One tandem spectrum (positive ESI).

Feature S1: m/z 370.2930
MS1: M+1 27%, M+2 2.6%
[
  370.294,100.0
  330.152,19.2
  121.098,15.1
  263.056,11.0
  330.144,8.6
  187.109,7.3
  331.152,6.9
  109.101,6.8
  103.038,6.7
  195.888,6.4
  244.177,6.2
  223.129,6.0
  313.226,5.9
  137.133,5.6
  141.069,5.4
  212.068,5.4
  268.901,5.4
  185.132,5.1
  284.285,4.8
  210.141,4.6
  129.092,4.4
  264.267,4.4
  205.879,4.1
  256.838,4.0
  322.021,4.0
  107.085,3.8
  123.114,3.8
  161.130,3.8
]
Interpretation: Low-mass fragments fit 137.133 C10H17+, 129.092 C7H13O2+, 103.038 C4H7O3+. It comes off at 7.7 min. Energy setting: 15.

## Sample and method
Instrument: Waters SYNAPT G2-S
